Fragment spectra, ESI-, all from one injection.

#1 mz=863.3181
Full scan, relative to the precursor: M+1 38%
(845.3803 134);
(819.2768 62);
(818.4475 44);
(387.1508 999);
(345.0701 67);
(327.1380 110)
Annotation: Ion formula probably C38H55O22-. (p = 0.57). RT 45.4 min. CE 35.

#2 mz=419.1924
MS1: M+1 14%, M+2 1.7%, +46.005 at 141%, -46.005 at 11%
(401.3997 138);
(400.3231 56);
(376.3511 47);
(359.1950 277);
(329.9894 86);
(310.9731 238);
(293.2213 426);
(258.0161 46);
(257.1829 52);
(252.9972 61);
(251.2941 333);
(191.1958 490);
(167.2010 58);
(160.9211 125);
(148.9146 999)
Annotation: Ion formula probably C19H31O10-. Another ion of the same compound would help confirm this. Much of the strong signal is not assigned to this ion. RT 47.2 min. CE 35.

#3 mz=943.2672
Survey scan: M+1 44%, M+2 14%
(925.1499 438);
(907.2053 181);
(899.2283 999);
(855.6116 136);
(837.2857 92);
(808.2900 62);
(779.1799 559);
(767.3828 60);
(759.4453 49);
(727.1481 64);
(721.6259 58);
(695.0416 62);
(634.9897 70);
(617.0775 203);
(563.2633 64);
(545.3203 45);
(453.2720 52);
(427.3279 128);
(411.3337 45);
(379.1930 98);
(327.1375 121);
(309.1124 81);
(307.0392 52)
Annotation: Ion formula probably C48H47O20-. This scan alone may not settle the call. Much of the strong signal is not assigned to this ion. RT 55.1 min. CE 35.

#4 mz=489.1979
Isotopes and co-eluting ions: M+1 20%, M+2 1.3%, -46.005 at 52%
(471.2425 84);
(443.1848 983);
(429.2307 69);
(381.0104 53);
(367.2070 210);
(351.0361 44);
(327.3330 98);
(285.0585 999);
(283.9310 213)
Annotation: Ion formula probably C22H33O12-. Much of the strong signal is not assigned to this ion. RT 50.9 min. CE 35.

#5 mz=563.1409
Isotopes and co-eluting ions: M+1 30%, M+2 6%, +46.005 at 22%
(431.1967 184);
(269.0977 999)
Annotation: Likely formula C26H28O14 ([M-H]-, ion C26H27O14-). This scan alone may not settle the call. (p = 0.81). RT 62.6 min. CE 35.
Structure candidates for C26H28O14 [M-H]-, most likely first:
30% Apiin, O=c1cc(-c2ccc(O)cc2)oc2cc(OC3OC(CO)C(O)C(O)C3OC3OCC(O)(CO)C3O)cc(O)c12
4% O=c1cc(-c2ccc(O)cc2)oc2cc(OC3OC(CO)C(OC4OCC(O)(CO)C4O)C(O)C3O)cc(O)c12
3% O=c1cc(-c2ccc(OC3OC(CO)C(OC4OC(CO)C(O)C4O)C(O)C3O)cc2)oc2cc(O)cc(O)c12
63% none of these

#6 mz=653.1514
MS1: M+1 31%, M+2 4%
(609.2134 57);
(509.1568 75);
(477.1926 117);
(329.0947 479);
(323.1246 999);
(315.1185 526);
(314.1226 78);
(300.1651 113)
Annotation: Tentative formulas, best first: C24H35N2O15P2- (score 0.10, explains 87%). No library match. RT 55.5 min. CE 35.

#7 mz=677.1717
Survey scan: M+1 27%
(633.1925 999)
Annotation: Tentative formulas, best first: C23H39N2O17P2- (score 0.34, explains 73%). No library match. RT 51.6 min. CE 35.

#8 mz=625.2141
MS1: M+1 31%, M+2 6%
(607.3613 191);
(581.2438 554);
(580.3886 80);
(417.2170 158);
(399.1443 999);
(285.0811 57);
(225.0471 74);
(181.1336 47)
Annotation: Ion formula probably C29H37O15-. (p = 0.68). RT 54.5 min. CE 35.

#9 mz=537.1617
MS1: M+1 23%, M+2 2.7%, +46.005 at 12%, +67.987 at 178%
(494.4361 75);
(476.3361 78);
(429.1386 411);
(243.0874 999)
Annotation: Ion formula probably C25H29O13-. This scan alone may not settle the call. (p = 0.70). RT 54.0 min. CE 35.

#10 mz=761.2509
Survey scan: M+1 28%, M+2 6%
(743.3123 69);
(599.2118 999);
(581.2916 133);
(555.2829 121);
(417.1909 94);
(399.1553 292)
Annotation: Ion formula C33H45O20-; adduct and structure open. This scan alone may not settle the call. (p = 0.94). RT 43.4 min. CE 35.

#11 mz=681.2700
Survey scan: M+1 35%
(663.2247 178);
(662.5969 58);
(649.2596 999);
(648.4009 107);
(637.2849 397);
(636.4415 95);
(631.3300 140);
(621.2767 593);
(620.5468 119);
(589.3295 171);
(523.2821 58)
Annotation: Tentative formulas, best first: C39H39F2N4O3S- (score 0.11, explains 48%). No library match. RT 49.4 min. CE 35.

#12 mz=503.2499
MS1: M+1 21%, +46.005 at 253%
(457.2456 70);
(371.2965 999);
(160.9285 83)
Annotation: Ion formula probably C24H39O11-. Another ion of the same compound would help confirm this. Much of the strong signal is not assigned to this ion. RT 44.9 min. CE 35.

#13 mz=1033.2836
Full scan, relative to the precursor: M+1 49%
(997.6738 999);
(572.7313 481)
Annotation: Ion formula probably C47H53O26-. This scan alone may not settle the call. Much of the strong signal is not assigned to this ion. RT 45.7 min. CE 35.

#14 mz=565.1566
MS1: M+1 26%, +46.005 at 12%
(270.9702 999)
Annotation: Ion formula C26H29O14-; adduct and structure open. This scan alone may not settle the call. Much of the strong signal is not assigned to this ion. RT 45.3 min. CE 35.

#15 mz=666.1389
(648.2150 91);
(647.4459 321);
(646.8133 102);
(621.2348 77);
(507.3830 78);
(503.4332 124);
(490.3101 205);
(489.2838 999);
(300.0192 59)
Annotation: Ion formula probably C29H29O18-. What was isolated is the M+1 isotope of that ion. RT 46.7 min. CE 35.

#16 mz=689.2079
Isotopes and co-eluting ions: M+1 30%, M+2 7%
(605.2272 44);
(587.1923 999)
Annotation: Ion formula probably C33H37O16-. This scan alone may not settle the call. RT 58.5 min. CE 35.

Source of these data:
Listed for the study as a whole: Petroselinum crispum, blank sample
Mass spectrometer: LTQ-FT (Thermo Fisher Scientific)
Run details: cultivar: Paramount; organism: Petroselinum crispum; tissue: shoot
Data set: LC-MS analysis of parsley
Repository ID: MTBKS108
